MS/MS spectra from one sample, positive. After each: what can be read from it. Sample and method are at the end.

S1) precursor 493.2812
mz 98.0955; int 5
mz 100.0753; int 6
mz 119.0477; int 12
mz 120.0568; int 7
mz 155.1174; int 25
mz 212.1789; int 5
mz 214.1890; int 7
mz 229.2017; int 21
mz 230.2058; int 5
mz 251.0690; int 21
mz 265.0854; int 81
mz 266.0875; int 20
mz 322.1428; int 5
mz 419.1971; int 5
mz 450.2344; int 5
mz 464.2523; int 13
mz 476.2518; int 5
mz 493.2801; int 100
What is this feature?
[M+H]+ of C28H36N4O4; a weak lead is O=C1C2c3cc(ccc3OC2c2ccc(O)cc2)C2CC(O)=NCCCN1CCCCNCCCN2 or something close to it. Eluted at 3.0 min.
Ranked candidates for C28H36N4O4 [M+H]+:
  O=C1C2c3cc(ccc3OC2c2ccc(O)cc2)C2CC(O)=NCCCN1CCCCNCCCN2: 0.35
  O=C1CC2NCCCNCCCCN(CCCN1)C(=O)C=Cc1ccc(O)c(c1)Oc1ccc2cc1: 0.12
  O=C1CC2NCCCNCCCCN(CCCN1)C(=O)C1c3c(cccc32)OC1c1ccc(O)cc1: 0.11
  O=C1CC2NCCCCNCCCN(CCCN1)C(=O)C1c3cc2ccc3OC1c1ccc(O)cc1: 0.06
  other: 0.36
Annotated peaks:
  493.2801: precursor
  476.2518: C28H34N3O4+ (loss of NH3)
  464.2523: C27H34N3O4+ (loss of CH3N)
  450.2344: C26H32N3O4+ (loss of C2H5N)
  419.1971: C25H27N2O4+ (loss of C3H10N2)
  322.1428: C20H20NO3+ (loss of C8H17N3O)
  265.0854: C17H13O3+
  251.0690: C16H11O3+
  229.2017: C11H25N4O+
  155.1174: C8H15N2O+
  119.0477: C8H7O+
  100.0753: C5H10NO+
  98.0955: C6H12N+

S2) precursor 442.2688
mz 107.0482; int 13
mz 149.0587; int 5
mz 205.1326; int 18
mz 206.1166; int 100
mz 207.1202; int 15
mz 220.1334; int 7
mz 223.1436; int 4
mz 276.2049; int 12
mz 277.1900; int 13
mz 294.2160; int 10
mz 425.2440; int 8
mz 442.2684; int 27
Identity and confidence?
Likely formula C25H35N3O4 ([M+H]+, ion C25H36N3O4+). Likely class: Phenols. Eluted at 3.1 min.
Ranked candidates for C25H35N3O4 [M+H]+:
  NCCCCN(CCCNC(=O)CCc1ccc(O)cc1)C(=O)CCc1ccc(O)cc1 (in silico): 0.11
  O=C(CCc1ccc(O)cc1)NCCCCNCCCNC(=O)CCc1ccc(O)cc1 (in silico): 0.05
  other: 0.84
Annotated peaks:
  442.2684: precursor
  425.2440: C25H33N2O4+ (loss of NH3)
  294.2160: C16H28N3O2+ (loss of C9H8O2)
  277.1900: C16H25N2O2+ (loss of C9H11NO2)
  276.2049: C16H26N3O+ (loss of C9H10O3)
  223.1436: C12H19N2O2+
  220.1334: C13H18NO2+
  206.1166: C12H16NO2+
  205.1326: C12H17N2O+
  149.0587: C9H9O2+
  107.0482: C7H7O+

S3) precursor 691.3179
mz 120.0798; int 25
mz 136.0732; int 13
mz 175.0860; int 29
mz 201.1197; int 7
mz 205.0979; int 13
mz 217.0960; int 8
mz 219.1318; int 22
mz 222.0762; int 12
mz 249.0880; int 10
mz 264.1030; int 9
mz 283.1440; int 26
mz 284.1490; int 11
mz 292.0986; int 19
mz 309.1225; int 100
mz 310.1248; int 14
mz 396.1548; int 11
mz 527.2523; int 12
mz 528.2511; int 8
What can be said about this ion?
Ion formula probably C33H47N4O12+. Eluted at 3.1 min.
Annotated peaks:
  528.2511: C24H38N3O10+ (loss of C9H9NO2)
  396.1548: C21H22N3O5+
  309.1225: C18H17N2O3+
  292.0986: C6H18N3O10+
  283.1440: C17H19N2O2+
  249.0880: C15H11N3O+•
  222.0762: C11H12NO4+
  219.1318: C9H19N2O4+
  217.0960: C12H13N2O2+
  175.0860: C10H11N2O+
  120.0798: C8H10N+

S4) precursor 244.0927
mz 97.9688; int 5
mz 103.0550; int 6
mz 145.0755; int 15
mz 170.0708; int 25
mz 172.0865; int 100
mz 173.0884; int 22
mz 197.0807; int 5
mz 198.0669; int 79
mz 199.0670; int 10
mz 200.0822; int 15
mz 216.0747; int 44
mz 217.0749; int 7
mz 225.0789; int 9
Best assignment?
Ion formula probably C13H14N3S+. Eluted at 3.5 min.

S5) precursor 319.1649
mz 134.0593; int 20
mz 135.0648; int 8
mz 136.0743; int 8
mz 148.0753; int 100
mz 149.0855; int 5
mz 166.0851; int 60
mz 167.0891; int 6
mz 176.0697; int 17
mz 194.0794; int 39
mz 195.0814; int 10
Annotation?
Likely formula C17H22N2O4 ([M+H]+, ion C17H23N2O4+). Eluted at 3.8 min.
Annotated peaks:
  194.0794: C10H12NO3+ (loss of C7H11NO)
  176.0697: C10H10NO2+ (loss of C7H13NO2)
  166.0851: C9H12NO2+ (loss of C8H11NO2)
  148.0753: C9H10NO+ (loss of C8H13NO3)
  136.0743: C8H10NO+ (loss of C9H13NO3)
  134.0593: C8H8NO+ (loss of C9H15NO3)

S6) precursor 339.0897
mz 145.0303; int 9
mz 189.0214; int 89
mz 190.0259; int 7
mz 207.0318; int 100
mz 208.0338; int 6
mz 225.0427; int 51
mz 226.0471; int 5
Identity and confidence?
Reads as siloxane background ion. Eluted at 3.9 min.

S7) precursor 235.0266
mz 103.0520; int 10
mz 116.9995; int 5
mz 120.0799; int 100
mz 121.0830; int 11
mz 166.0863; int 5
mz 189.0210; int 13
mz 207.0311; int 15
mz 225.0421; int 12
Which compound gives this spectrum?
Reads as calcium adduct ion (CaC10H11O4+). Eluted at 3.9 min.

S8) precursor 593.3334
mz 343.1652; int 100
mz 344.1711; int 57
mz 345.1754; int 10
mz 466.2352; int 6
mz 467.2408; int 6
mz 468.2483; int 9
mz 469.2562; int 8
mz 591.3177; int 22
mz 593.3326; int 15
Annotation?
Likely formula C33H44N4O6 ([M+H]+, ion C33H45N4O6+). Likely class: Tetrapyrroles and derivatives. Eluted at 4.1 min.
Ranked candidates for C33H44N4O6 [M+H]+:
  CCC1=C(C)C(=O)NC1CC1=NC(=Cc2[nH]c(CC3NC(=O)C(CC)C3C)c(C)c2CCC(=O)O)C(CCC(=O)O)=C1C (in silico): 0.12
  CCC=C(C)C(Cc1[nH]c(C=C2N=C(CC3NC(=O)C(C)=C3CC)C(C)=C2CCC(=O)O)c(CCC(=O)O)c1C)NC=O: 0.04
  other: 0.84
Annotated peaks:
  593.3326: precursor
  469.2562: C28H37O6+ (loss of C5H8N4)
  467.2408: C28H35O6+ (loss of C5H10N4)
  466.2352: C31H32NO3+ (loss of C2H13N3O3)
  344.1711: C19H24N2O4+•
  343.1652: C19H23N2O4+

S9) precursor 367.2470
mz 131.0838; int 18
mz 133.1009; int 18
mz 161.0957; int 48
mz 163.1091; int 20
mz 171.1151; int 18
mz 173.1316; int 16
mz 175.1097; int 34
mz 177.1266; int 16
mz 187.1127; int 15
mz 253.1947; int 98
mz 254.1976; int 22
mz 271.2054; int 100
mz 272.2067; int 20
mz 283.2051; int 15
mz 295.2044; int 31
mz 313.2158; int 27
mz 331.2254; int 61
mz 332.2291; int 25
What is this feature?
Tentatively Cortolone, CC12CCC(O)CC1CCC1C2C(=O)CC2(C)C1CCC2(O)C(O)CO (C21H34O5, [M+H]+). Likely class: Steroids and steroid derivatives. Eluted at 4.3 min.
Ranked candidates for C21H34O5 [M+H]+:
  Cortolone, CC12CCC(O)CC1CCC1C2C(=O)CC2(C)C1CCC2(O)C(O)CO: 0.55
  other: 0.45
Annotated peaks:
  331.2254: C21H31O3+ (loss of 2 H2O)
  313.2158: C21H29O2+ (loss of 3 H2O)
  295.2044: C21H27O+ (loss of H8O4)
  283.2051: C20H27O+ (loss of CH8O4)
  271.2054: C19H27O+ (loss of C2H8O4)
  253.1947: C19H25+ (loss of C2H10O5)
  177.1266: C12H17O+ (loss of C9H18O4)
  173.1316: C13H17+ (loss of C8H18O5)
  171.1151: C13H15+ (loss of C8H20O5)
  161.0957: C11H13O+
  133.1009: C10H13+

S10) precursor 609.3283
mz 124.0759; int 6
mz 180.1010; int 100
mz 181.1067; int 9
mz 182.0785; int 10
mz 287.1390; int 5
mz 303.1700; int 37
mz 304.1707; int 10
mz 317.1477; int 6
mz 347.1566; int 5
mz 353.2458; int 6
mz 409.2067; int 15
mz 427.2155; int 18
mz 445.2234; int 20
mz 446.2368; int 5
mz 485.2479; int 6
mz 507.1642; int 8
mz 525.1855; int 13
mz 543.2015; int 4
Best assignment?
Likely formula C33H44N4O7 ([M+H]+, ion C33H45N4O7+). Likely class: Tetrapyrroles and derivatives. Eluted at 4.4 min.
Ranked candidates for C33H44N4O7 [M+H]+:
  CCC1=C(C)C(Cc2[nH]c(Cc3[nH]c(CC4NC(=O)C(C)=C4CCO)c(C)c3CCC(=O)O)c(CCC(=O)O)c2C)NC1=O: 0.30
  CC=C1C(=O)NC(Cc2[nH]c(Cc3[nH]c(=CC4NC(=O)C(C)C4CC)c(=CO)c3CCC(=O)O)c(CCC(=O)O)c2C)C1C: 0.04
  CCC1C(=O)NC(Cc2[nH]c(Cc3[nH]c(C=C4NC(=O)C(C)C4CC)c(C)c3CCC(=O)O)c(CCC(=O)O)c2C)C1=CO: 0.04
  other: 0.62
Annotated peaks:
  427.2155: C19H31N4O7+ (loss of C14H14)
  409.2067: C19H29N4O6+
  353.2458: C24H33O2+
  317.1477: C17H21N2O4+
  303.1700: C17H23N2O3+
  287.1390: C16H19N2O3+
  180.1010: C10H14NO2+
  124.0759: C7H10NO+

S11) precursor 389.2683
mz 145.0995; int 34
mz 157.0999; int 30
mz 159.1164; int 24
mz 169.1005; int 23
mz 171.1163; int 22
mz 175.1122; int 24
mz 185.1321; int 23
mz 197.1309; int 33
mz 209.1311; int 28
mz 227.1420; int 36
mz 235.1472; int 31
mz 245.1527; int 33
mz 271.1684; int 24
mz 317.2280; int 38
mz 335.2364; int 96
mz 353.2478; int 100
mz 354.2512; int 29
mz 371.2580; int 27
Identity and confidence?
Likely 7-Ketodeoxycholic acid, CC(CCC(=O)O)C1CCC2C3C(=O)CC4CC(O)CCC4(C)C3CC(O)C12C (C24H38O5, [M+H-H2O]+). Likely class: Steroids and steroid derivatives. Eluted at 4.9 min.
Ranked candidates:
  7-Ketodeoxycholic acid, CC(CCC(=O)O)C1CCC2C3C(=O)CC4CC(O)CCC4(C)C3CC(O)C12C as [M+H-H2O]+: 0.74
  9(11),(5beta)-Cholenic acid-3alpha-ol-12-one, CC(CCC(=O)O)C1CCC2C3CCC4CC(O)CCC4(C)C3=CC(=O)C12C as [M+H]+: 0.04
  other: 0.22
Annotated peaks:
  371.2580: C24H35O3+ (loss of H2O)
  353.2478: C24H33O2+ (loss of 2 H2O)
  335.2364: C24H31O+ (loss of 3 H2O)
  271.1684: C18H23O2+ (loss of C6H14O2)
  245.1527: C16H21O2+ (loss of C8H16O2)
  227.1420: C16H19O+ (loss of C8H18O3)
  209.1311: C16H17+ (loss of C8H20O4)
  197.1309: C15H17+ (loss of C9H20O4)
  185.1321: C14H17+
  171.1163: C13H15+
  169.1005: C13H13+
  159.1164: C12H15+
  157.0999: C12H13+

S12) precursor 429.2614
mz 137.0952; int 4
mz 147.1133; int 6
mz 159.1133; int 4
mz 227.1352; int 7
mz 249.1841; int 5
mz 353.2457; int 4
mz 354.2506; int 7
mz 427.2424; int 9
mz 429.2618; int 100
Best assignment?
Ion formula probably C24H38NaO5+. Eluted at 4.9 min.
Annotated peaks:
  429.2618: precursor
  354.2506: C22H35NaO2+•
  249.1841: C16H25O2+ (loss of C8H13NaO3)
  137.0952: C9H13O+

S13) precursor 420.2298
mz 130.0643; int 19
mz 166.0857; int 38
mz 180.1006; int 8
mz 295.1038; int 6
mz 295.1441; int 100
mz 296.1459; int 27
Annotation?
Ion formula probably C25H30N3O3+. Eluted at 5.0 min.
Annotated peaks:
  295.1441: C18H19N2O2+ (loss of C7H11NO)
  180.1006: C10H14NO2+
  166.0857: C9H12NO2+
  130.0643: C9H8N+

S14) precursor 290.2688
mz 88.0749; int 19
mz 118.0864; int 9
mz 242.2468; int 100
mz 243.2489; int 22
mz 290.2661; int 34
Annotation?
Ion formula probably C16H36NO3+. Eluted at 5.2 min.
Ranked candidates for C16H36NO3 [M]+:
  dodecyl-hydroxy-bis(2-hydroxyethyl)azanium, CCCCCCCCCCCC[N+](O)(CCO)CCO: 0.43
  other: 0.57
Annotated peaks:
  290.2661: precursor
  242.2468: C15H32NO+ (loss of CH4O2)
  118.0864: C5H12NO2+ (loss of C11H24O)
  88.0749: C4H10NO+

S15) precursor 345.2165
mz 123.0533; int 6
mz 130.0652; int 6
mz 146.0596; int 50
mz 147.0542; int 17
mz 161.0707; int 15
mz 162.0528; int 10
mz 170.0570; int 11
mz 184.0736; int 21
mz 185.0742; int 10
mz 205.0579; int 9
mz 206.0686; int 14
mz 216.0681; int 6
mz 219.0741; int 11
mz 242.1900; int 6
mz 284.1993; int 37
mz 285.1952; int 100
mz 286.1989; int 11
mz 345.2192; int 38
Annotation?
Likely formula C20H28N2O3 ([M+H]+, ion C20H29N2O3+). Eluted at 5.3 min.
Annotated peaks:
  345.2192: precursor
  285.1952: C18H25N2O+ (loss of C2H4O2)
  284.1993: C19H26NO+ (loss of CH3NO2)
  242.1900: C17H24N+ (loss of C3H5NO3)
  219.0741: C11H11N2O3+ (loss of C9H18)
  206.0686: C10H10N2O3+•
  161.0707: C9H9N2O+ (loss of C11H20O2)
  147.0542: C8H7N2O+ (loss of C12H22O2)
  146.0596: C9H8NO+ (loss of C11H21NO2)
  130.0652: C9H8N+

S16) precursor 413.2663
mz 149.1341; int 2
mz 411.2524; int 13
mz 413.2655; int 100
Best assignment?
Ion formula probably C24H38NaO4+. A better scan would help confirm this. Eluted at 5.5 min.

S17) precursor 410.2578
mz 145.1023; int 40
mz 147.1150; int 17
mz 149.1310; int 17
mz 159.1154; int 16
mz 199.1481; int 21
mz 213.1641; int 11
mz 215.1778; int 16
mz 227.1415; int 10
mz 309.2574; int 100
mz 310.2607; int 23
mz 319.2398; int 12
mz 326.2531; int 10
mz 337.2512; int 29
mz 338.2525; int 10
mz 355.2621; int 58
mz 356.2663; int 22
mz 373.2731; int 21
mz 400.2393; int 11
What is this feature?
Low-mass fragments fit 159.1154 C12H15+, 149.1310 C11H17+. Formula: undetermined. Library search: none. Eluted at 5.7 min.

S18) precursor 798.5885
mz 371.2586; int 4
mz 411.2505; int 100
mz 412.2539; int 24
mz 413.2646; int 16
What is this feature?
Ion formula probably C48H80NO8+. This ion alone may not settle the call. Eluted at 5.7 min.
Annotated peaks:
  413.2646: C26H37O4+
  411.2505: C26H35O4+

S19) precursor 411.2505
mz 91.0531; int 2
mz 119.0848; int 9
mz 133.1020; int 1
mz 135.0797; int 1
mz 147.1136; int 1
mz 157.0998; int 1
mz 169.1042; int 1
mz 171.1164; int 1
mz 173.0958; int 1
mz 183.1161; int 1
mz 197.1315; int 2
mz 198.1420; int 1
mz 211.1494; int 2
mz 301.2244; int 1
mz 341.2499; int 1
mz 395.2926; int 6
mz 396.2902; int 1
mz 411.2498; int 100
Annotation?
Ion formula probably C24H36NaO4+. A better scan would help confirm this. Eluted at 5.7 min.
Annotated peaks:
  411.2498: precursor
  197.1315: C15H17+
  183.1161: C14H15+
  173.0958: C12H13O+
  171.1164: C13H15+
  157.0998: C12H13+
  135.0797: C9H11O+
  119.0848: C9H11+
  91.0531: C7H7+

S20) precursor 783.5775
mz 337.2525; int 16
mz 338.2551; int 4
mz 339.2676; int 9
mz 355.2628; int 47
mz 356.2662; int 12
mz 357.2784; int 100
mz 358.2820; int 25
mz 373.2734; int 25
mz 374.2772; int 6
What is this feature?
[M+H]+ of C48H78O8; a weak lead is CC(CCC(=O)O)C1CCC2C3C(O)CC4CC(OC(=O)CCC(C)C5CCC6C7C(O)CC8CC(O)CCC8(C)C7CC(O)C56C)CCC4(C)C3CCC12C or something close to it. Eluted at 6.0 min.
Ranked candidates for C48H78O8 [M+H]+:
  CC(CCC(=O)O)C1CCC2C3C(O)CC4CC(OC(=O)CCC(C)C5CCC6C7C(O)CC8CC(O)CCC8(C)C7CC(O)C56C)CCC4(C)C3CCC12C: 0.38
  CC(CCC(=O)OC1CCC2(C)C(C1)CC(O)C1C2CC(O)C2(C)C(C(C)CCC(=O)O)CCC12)C1CCC2C3CCC4CC(O)CCC4(C)C3CC(O)C12C: 0.10
  CC(CCC(=O)OC1CCC2(C)C(C1)CC(O)C1C2CC(O)C2(C)C(C(C)CCC(=O)O)CCC12)C1CCC2C3C(O)CC4CC(O)CCC4(C)C3CCC12C: 0.07
  other: 0.45
Annotated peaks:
  373.2734: C24H37O3+
  357.2784: C24H37O2+
  355.2628: C24H35O2+
  339.2676: C24H35O+
  337.2525: C24H33O+

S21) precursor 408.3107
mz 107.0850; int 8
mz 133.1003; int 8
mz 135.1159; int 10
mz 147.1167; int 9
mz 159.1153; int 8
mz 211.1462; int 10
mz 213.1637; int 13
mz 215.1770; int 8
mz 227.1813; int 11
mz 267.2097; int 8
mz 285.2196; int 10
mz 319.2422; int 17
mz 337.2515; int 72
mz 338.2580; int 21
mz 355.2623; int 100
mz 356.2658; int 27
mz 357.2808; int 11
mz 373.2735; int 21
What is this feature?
[M+NH4]+ of C24H38O4; a weak lead is 7alpha-hydroxy-3-oxo-5beta-cholan-24-oate, CC(CCC(=O)O)C1CCC2C3C(O)CC4CC(=O)CCC4(C)C3CCC12C or something close to it. Likely class: Steroids and steroid derivatives. Eluted at 6.0 min.
Ranked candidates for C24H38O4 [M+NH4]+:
  7alpha-hydroxy-3-oxo-5beta-cholan-24-oate, CC(CCC(=O)O)C1CCC2C3C(O)CC4CC(=O)CCC4(C)C3CCC12C: 0.40
  12alpha-hydroxy-3-oxo-5beta-cholan-24-oate, CC(CCC(=O)O)C1CCC2C3CCC4CC(=O)CCC4(C)C3CC(O)C12C: 0.24
  3beta-Hydroxy-11-oxo-5beta-cholan-24-oic Acid, CC(CCC(=O)O)C1CCC2C3CCC4CC(O)CCC4(C)C3C(=O)CC12C: 0.06
  CC(CCC(=O)O)C1CCC2C3CC(=O)C4CC(O)CCC4(C)C3CCC12C: 0.05
  other: 0.25
Annotated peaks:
  373.2735: C24H37O3+ (loss of H2O + NH3)
  355.2623: C24H35O2+ (loss of 2 H2O + NH3)
  338.2580: C24H34O+•
  337.2515: C24H33O+ (loss of H9NO3)
  319.2422: C24H31+ (loss of H11NO4)
  213.1637: C16H21+ (loss of C8H21NO4)
  211.1462: C16H19+ (loss of C8H23NO4)
  159.1153: C12H15+
  147.1167: C11H15+
  135.1159: C10H15+
  133.1003: C10H13+
  107.0850: C8H11+

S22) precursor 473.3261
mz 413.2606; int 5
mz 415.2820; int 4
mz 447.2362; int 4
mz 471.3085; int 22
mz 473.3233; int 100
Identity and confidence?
Ion formula probably C27H46NaO5+. A better scan would help confirm this. Eluted at 6.1 min.

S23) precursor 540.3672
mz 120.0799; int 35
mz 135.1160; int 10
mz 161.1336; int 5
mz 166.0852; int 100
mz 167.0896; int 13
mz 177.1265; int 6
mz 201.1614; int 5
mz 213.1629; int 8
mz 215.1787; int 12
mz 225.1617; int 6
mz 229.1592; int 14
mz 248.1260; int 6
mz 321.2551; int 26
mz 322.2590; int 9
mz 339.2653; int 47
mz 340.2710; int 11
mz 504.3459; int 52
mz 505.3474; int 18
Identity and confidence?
Likely Phe-DCA, CC(CCC(=O)NC(Cc1ccccc1)C(=O)O)C1CCC2C3CCC4CC(O)CCC4(C)C3CC(O)C12C (C33H49NO5, [M+H]+). Likely class: Steroids and steroid derivatives. Eluted at 6.3 min.
Ranked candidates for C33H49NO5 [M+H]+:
  Phe-DCA, CC(CCC(=O)NC(Cc1ccccc1)C(=O)O)C1CCC2C3CCC4CC(O)CCC4(C)C3CC(O)C12C: 0.71
  Phenylalanine conjugated chenodeoxycholic acid, CC(CCC(=O)NC(Cc1ccccc1)C(=O)O)C1CCC2C3C(O)CC4CC(O)CCC4(C)C3CCC12C: 0.04
  other: 0.25
Annotated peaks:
  504.3459: C33H46NO3+ (loss of 2 H2O)
  339.2653: C24H35O+
  321.2551: C24H33+
  248.1260: C14H18NO3+ from *C(C)CCC(=O)NC(Cc1ccccc1)C(=O)O
  225.1617: C17H21+
  215.1787: C16H23+
  213.1629: C16H21+
  177.1265: C12H17O+
  166.0852: C9H12NO2+ from *NC(Cc1ccccc1)C(=O)O
  135.1160: C10H15+
  120.0799: C8H10N+ phenylalanine immonium

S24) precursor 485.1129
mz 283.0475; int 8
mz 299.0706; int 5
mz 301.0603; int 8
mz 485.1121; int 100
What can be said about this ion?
Reads as siloxane background ion. A better scan would help confirm this. Eluted at 7.7 min.

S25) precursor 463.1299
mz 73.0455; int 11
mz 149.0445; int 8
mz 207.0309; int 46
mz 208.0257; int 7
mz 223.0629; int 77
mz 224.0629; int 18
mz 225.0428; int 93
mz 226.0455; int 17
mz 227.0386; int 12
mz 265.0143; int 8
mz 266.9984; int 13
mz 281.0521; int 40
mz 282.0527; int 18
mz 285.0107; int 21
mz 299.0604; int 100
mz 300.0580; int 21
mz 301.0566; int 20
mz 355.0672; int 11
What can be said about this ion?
Formula: undetermined. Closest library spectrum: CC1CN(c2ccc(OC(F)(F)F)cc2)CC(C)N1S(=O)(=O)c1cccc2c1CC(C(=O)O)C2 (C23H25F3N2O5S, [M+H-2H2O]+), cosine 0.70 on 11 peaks; too weak to name it. Eluted at 7.7 min.

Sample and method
Species: Acinonyx jubatus
Mass spectrometer: maXis
Extract: 50% methanol
Treatment: diet transition phase 1
Method: C18 UHPLC, maXis Q-TOF, positive mode
Material: feces
Dataset: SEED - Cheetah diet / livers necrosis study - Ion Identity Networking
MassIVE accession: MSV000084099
